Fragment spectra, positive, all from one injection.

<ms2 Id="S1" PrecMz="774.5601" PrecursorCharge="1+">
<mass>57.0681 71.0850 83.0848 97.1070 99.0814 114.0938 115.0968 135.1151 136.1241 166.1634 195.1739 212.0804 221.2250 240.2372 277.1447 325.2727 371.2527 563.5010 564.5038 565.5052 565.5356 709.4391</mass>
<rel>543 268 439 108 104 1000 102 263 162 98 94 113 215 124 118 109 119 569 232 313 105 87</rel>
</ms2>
Ion formula probably C42H81NO9P+. (p = 0.58). Observed at 4.0 min.
Peaks: 57.0681 C4H9+ | 71.0850 C5H11+ | 83.0848 C6H11+ | 99.0814 C6H11O+ | 135.1151 C10H15+ | 195.1739 C13H23O+ | 221.2250 C16H29+ | 325.2727 C20H37O3+ | 371.2527 C17H40O6P+ | 563.5010 C36H67O4+ | 565.5356 C40H69O+

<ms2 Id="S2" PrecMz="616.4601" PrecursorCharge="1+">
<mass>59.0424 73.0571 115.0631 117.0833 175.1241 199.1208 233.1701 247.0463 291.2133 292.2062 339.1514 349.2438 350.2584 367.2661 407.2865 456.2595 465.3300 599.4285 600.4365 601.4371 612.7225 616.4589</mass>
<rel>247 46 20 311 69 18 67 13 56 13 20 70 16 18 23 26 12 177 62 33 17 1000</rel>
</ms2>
The ion is C30H66NO11+. A better scan would help confirm this. Observed at 2.1 min.

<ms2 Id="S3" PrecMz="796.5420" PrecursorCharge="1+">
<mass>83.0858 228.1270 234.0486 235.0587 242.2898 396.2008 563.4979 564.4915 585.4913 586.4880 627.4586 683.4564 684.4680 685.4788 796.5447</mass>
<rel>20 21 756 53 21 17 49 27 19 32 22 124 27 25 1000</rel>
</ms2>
C42H80NNaO9P+; most likely C42H80NO9P as [M+Na]+. No structure assigned. This ion alone may not settle the call. (p = 0.73). Observed at 3.1 min.
Peaks: 234.0486 C6H14NNaO5P+ | 796.5447 C42H80NNaO9P+ (precursor)

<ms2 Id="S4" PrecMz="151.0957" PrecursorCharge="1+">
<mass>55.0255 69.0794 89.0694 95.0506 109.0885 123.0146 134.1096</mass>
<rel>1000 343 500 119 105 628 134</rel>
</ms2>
The ion is C6H15O4+. A better scan would help confirm this. Some main peaks are unassigned, so the spectrum may be mixed. Observed at 2.6 min.

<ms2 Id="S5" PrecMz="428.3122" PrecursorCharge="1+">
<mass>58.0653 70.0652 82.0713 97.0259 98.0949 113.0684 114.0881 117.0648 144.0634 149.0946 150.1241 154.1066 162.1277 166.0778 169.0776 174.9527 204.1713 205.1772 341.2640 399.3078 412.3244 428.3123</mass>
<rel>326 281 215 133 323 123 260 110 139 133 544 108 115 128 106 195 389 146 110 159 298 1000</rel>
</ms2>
Low-mass fragments fit 162.1277 C11H16N+, 98.0949 C6H12N+, 70.0652 C4H8N+, 58.0653 C3H8N+. No confident formula. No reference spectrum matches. Observed at 1.8 min.

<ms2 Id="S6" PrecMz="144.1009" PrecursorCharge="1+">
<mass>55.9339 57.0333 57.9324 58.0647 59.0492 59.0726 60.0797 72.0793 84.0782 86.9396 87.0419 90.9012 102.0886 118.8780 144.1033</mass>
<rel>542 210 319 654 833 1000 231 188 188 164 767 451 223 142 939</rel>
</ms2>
Low-mass fragments fit 72.0793 C4H10N+, 60.0797 C3H10N+, 59.0492 C3H7O+, 58.0647 C3H8N+, 57.0333 C3H5O+. No confident formula. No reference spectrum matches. Observed at 4.0 min.

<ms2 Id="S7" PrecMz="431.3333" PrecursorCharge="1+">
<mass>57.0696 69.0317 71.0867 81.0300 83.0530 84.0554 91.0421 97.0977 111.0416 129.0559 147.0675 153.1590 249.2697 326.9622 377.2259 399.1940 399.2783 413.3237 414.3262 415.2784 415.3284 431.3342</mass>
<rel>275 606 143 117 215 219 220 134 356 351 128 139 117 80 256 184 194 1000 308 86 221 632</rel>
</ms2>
Neutral losses: H2O to 413.3237. Low-mass fragments fit 71.0867 C5H11+, 57.0696 C4H9+. No confident formula. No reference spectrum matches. Observed at 2.7 min.

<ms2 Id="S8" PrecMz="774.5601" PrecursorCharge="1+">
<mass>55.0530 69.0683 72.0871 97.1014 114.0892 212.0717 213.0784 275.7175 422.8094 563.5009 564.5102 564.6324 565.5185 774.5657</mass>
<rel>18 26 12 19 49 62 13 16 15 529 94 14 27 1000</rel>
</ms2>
C42H81NO9P+; most likely C42H80NO9P as [M+H]+. No structure assigned. Likely class: Glycerophospholipids. (p = 0.74). Observed at 3.0 min.
Peaks: 69.0683 C5H9+ | 212.0717 C13H10NO2+ | 563.5009 C36H67O4+ | 565.5185 C36H69O4+ | 774.5657 C42H81NO9P+ (precursor)

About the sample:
Source: Antarctic bacteria
Acquired on: Agilent QTOF
Treatment: sodium nitroprusside (SNP)
Study: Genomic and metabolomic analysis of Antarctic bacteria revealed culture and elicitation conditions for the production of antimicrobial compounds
